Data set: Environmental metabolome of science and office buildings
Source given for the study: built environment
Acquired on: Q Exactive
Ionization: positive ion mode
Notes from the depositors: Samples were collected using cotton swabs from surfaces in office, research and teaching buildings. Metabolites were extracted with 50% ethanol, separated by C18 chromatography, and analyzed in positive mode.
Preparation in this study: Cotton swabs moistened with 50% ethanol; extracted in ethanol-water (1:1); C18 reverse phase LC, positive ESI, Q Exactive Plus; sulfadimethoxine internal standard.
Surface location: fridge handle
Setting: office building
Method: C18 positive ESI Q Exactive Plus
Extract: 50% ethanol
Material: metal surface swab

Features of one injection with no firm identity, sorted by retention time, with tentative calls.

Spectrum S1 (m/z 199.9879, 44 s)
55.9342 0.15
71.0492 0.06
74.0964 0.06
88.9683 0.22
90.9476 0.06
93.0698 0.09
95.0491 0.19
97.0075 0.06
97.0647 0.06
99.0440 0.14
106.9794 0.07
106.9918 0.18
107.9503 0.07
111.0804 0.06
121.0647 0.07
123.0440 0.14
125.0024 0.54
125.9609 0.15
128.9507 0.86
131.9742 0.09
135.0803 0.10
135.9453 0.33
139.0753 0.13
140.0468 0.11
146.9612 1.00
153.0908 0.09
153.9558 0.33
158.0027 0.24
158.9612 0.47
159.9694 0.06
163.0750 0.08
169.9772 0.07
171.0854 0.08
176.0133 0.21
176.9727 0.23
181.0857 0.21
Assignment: Reads as iron adduct ion (FeC5H8N2O3+). Confidence 0.95.

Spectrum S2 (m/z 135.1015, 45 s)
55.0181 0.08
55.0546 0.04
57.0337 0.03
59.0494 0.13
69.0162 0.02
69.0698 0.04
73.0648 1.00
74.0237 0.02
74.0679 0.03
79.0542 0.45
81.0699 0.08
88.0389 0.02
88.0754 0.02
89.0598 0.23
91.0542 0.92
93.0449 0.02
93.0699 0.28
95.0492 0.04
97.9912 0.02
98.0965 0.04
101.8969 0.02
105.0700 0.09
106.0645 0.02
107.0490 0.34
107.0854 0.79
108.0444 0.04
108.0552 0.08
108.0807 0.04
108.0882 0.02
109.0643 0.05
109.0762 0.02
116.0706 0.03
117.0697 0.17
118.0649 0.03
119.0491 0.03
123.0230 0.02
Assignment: C6H15O3+; most likely C6H14O3 as [M+H]+. No structure assigned.

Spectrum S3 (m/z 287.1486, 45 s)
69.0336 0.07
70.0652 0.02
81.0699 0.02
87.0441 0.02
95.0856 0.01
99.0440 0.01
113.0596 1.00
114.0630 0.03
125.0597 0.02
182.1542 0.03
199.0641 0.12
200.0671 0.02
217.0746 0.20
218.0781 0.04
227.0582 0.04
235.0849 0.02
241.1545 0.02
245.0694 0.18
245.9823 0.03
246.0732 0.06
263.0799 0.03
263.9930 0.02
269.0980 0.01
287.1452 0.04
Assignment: [M+H]+ of C14H22O6, probably C=C(C)C(=O)OCCOCCOCCOC(=O)C(=C)C. Confidence 0.75.
Peaks:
  69.0336 C4H5O+ from *C(=O)C(=C)C
  113.0596 C6H9O2+ from *CCOC(=O)C(=C)C
Chance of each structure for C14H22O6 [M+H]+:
  C=C(C)C(=O)OCCOCCOCCOC(=O)C(=C)C: 0.75
  something else: 0.25

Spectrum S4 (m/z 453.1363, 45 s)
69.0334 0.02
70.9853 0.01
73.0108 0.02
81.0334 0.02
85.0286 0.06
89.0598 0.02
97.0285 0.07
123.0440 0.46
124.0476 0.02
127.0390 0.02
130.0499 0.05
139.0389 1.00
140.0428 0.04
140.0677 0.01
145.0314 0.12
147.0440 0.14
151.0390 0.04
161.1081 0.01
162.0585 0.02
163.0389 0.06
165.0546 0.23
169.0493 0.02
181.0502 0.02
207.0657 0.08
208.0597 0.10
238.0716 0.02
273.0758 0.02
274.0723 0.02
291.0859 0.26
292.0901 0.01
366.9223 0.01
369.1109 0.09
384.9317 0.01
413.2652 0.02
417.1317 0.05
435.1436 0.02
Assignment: By mass alone: 139.0389 C7H7O3+, 123.0440 C7H7O2+, 97.0285 C5H5O2+, 85.0286 C4H5O2+. No formula scored well. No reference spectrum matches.

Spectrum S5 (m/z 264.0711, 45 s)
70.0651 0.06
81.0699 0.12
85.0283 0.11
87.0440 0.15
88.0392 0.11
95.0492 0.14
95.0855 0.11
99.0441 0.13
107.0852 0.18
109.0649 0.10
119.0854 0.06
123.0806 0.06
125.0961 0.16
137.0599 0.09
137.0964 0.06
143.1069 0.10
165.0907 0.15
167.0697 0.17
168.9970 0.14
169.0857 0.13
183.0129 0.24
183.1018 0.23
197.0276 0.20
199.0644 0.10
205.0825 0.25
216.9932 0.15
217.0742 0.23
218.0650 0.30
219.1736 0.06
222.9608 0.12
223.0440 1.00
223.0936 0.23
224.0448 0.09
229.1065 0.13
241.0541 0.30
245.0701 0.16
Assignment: Ion formula C9H14NO8+; adduct and structure open. This scan alone may not settle the call. Confidence 0.91.
Peaks:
  70.0651 C4H8N+
  81.0699 C6H9+
  85.0283 C4H5O2+
  87.0440 C4H7O2+
  88.0392 C3H6NO2+
  95.0492 C6H7O+
  95.0855 C7H11+
  99.0441 C5H7O2+
  109.0649 C7H9O+
  123.0806 C8H11O+
  137.0599 C8H9O2+
  168.9970 C3H5O8+ (loss of C6H9N)
  183.0129 C4H7O8+ (loss of C5H7N)
  218.0650 C8H12NO6+ (loss of CH2O2)
  223.0440 C7H11O8+ (loss of C2H3N)

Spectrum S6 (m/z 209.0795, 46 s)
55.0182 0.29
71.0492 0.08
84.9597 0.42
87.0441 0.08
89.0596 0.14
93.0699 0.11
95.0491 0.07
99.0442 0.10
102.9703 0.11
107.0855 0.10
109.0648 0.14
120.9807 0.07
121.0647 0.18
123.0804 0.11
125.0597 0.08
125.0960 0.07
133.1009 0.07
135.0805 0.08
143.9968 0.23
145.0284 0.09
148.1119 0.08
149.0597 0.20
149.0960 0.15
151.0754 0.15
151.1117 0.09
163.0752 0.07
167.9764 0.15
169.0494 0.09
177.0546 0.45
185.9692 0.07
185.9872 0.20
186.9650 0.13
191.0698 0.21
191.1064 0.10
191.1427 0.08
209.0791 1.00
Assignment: Precursor loses H2O to 191.0698, CH2O2 to 163.0752, C3H2O3 to 123.0804. By mass alone: 169.0494 C8H9O4+, 151.0754 C9H11O2+, 149.0960 C10H13O+, 135.0805 C9H11O+, 133.1009 C10H13+, 125.0960 C8H13O+, 125.0597 C7H9O2+, 123.0804 C8H11O+, 121.0647 C8H9O+, 109.0648 C7H9O+, 107.0855 C8H11+, 99.0442 C5H7O2+, 95.0491 C6H7O+, 93.0699 C7H9+, 89.0596 C4H9O2+, 87.0441 C4H7O2+, 71.0492 C4H7O+, 55.0182 C3H3O+. Often a marker: 89.0596 (polyethylene glycol unit); isomers are possible. No formula scored well. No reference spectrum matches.

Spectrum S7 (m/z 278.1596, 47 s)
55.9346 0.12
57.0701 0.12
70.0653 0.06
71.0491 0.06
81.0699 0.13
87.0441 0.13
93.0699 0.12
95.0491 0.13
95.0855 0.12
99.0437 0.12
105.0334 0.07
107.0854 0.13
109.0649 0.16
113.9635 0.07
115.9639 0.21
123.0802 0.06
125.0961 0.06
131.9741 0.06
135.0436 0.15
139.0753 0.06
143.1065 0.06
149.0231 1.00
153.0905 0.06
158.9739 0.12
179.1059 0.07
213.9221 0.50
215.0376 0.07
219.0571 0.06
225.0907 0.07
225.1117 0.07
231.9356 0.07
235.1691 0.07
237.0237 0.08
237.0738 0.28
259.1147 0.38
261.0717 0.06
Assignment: Ion formula probably C12H24NO6+. Confidence 0.63.
Peaks:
  57.0701 C4H9+
  71.0491 C4H7O+
  81.0699 C6H9+
  87.0441 C4H7O2+
  93.0699 C7H9+
  95.0491 C6H7O+
  95.0855 C7H11+
  99.0437 C5H7O2+
  105.0334 C7H5O+
  107.0854 C8H11+
  109.0649 C7H9O+
  123.0802 C8H11O+
  125.0961 C8H13O+
  135.0436 C8H7O2+
  139.0753 C8H11O2+
  143.1065 C8H15O2+
  149.0231 C8H5O3+
  153.0905 C9H13O2+
  179.1059 C11H15O2+ (loss of CH9NO4)
  225.1117 C12H17O4+ (loss of 2 H2O + NH3)

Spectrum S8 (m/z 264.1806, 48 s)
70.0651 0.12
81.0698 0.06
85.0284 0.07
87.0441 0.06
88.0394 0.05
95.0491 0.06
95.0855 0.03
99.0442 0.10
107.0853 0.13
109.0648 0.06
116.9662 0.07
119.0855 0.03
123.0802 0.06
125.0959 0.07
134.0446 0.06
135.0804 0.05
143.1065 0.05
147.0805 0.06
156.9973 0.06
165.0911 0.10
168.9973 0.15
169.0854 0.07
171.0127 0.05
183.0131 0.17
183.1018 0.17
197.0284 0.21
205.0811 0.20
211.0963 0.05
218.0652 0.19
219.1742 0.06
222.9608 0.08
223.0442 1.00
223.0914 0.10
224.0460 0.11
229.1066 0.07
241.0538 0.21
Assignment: Ion formula C12H26NO5+; adduct and structure open. This scan alone may not settle the call. Some main peaks are unassigned, so the spectrum may be mixed.

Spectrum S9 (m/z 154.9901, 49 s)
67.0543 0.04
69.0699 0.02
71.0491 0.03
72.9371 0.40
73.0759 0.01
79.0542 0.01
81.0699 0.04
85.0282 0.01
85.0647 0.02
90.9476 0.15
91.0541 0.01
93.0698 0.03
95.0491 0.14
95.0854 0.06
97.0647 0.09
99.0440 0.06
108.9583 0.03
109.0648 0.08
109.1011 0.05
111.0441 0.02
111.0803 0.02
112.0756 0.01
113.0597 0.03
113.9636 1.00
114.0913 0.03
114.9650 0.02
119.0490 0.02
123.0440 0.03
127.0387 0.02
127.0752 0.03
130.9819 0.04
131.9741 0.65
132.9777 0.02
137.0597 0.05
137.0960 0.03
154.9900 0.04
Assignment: Likely inorganic or metal-containing ion. Confidence 0.80.

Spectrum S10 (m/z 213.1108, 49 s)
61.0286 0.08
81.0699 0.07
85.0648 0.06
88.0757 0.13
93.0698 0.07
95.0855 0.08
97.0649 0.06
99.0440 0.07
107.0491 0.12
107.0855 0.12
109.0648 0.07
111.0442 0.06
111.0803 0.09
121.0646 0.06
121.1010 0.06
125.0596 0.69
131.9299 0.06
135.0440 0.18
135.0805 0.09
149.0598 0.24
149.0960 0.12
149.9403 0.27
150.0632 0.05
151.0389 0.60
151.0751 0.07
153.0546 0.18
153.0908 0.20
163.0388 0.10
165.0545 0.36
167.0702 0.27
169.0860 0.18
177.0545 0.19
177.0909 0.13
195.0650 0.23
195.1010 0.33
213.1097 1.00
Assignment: Precursor loses H2O to 195.1010, C2H4O2 to 153.0908. By mass alone: 169.0860 C9H13O3+, 167.0702 C9H11O3+, 153.0546 C8H9O3+, 149.0960 C10H13O+, 135.0805 C9H11O+, 125.0596 C7H9O2+, 121.1010 C9H13+, 121.0646 C8H9O+, 111.0803 C7H11O+, 111.0442 C6H7O2+, 109.0648 C7H9O+, 107.0855 C8H11+, 107.0491 C7H7O+, 99.0440 C5H7O2+, 97.0649 C6H9O+, 95.0855 C7H11+, 93.0698 C7H9+, 88.0757 C4H10NO+, 85.0648 C5H9O+, 81.0699 C6H9+, 61.0286 C2H5O2+. No formula scored well. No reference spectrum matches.

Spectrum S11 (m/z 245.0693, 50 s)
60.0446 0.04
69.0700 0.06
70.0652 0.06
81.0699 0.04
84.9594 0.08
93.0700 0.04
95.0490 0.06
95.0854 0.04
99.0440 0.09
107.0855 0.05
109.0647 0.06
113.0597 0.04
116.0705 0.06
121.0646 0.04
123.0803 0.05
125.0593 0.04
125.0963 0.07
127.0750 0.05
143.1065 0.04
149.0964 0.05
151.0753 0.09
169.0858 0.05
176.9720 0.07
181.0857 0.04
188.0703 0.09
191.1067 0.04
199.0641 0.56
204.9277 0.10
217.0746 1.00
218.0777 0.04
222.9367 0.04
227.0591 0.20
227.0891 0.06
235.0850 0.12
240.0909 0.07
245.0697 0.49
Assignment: Likely metal adduct ion. This scan alone may not settle the call. Confidence 0.83.

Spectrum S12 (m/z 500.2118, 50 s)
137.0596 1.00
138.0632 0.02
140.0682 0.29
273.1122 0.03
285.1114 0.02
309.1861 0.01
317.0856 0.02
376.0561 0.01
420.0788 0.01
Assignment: Tentatively COc1cc(C(CO)C(O)c2ccc(OC3OC(CO)C(O)C(O)C3O)c(OC)c2)ccc1O or a related isomer (C23H30O11, [M+NH4]+). Confidence 0.50.
Peaks:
  137.0596 C8H9O2+
Chance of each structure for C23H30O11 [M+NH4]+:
  Hovetrichoside A, COc1cc(C(CO)C(OC2OC(CO)C(O)C(O)C2O)c2ccc(O)c(OC)c2)ccc1O: 0.12
  COc1cc(C(CO)C(O)c2ccc(OC3OC(CO)C(O)C(O)C3O)c(OC)c2)ccc1O: 0.11
  something else: 0.77

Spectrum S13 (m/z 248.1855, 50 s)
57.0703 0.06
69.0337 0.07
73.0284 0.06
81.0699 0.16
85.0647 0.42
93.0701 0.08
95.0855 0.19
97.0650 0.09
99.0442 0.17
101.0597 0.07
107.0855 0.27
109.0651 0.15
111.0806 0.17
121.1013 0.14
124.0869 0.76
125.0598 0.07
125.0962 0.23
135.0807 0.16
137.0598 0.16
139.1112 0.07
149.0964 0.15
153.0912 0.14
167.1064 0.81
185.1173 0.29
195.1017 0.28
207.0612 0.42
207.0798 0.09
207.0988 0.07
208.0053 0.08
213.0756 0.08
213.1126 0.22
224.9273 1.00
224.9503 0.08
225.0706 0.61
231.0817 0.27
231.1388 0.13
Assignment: Ion formula probably C12H26NO4+.

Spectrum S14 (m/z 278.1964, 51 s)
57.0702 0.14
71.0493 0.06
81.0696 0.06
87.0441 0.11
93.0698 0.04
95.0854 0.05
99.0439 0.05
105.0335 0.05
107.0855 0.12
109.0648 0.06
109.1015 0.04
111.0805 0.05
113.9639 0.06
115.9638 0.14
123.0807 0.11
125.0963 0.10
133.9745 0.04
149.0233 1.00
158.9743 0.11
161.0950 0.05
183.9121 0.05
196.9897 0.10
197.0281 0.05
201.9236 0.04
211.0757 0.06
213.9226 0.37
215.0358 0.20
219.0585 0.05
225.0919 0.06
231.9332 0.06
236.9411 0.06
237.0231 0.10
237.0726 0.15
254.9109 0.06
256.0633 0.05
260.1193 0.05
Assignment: By mass alone: 87.0441 C4H7O2+, 71.0493 C4H7O+, 57.0702 C4H9+. No formula scored well. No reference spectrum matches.

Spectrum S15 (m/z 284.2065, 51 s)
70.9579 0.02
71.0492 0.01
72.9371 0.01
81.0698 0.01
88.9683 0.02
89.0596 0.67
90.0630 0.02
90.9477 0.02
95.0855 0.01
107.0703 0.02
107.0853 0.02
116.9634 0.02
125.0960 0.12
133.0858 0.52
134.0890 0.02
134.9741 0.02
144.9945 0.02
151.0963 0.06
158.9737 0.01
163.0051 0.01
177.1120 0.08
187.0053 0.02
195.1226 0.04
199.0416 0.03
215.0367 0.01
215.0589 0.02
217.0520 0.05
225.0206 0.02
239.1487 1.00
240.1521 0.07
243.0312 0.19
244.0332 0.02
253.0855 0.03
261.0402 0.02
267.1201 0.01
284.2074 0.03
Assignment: C12H30NO6+; most likely C12H26O6 as [M+NH4]+. No structure assigned. Class: Organooxygen compounds. Confidence 0.83.
Peaks:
  89.0596 C4H9O2+
  125.0960 C8H13O+
  133.0858 C6H13O3+
  151.0963 C6H15O4+
  239.1487 C10H23O6+ (loss of C2H7N)
  284.2074 C12H30NO6+ precursor
Chance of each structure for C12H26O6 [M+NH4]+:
  3,6,9,12,15-Pentaoxaheptadecan-1-ol, CCOCCOCCOCCOCCOCCO: 0.30
  something else: 0.70

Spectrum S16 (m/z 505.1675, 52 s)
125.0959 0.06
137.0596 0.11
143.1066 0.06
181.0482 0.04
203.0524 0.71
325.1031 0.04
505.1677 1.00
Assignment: Tentatively Hovetrichoside A, COc1cc(C(CO)C(OC2OC(CO)C(O)C(O)C2O)c2ccc(O)c(OC)c2)ccc1O or a related isomer (C23H30O11, [M+Na]+). Confidence 0.69.
Peaks:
  125.0959 C8H13O+
  137.0596 C8H9O2+
  143.1066 C8H15O2+
  203.0524 C6H12NaO6+
  505.1677 C23H30NaO11+ precursor
Chance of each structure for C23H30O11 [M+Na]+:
  Hovetrichoside A, COc1cc(C(CO)C(OC2OC(CO)C(O)C(O)C2O)c2ccc(O)c(OC)c2)ccc1O: 0.12
  something else: 0.88
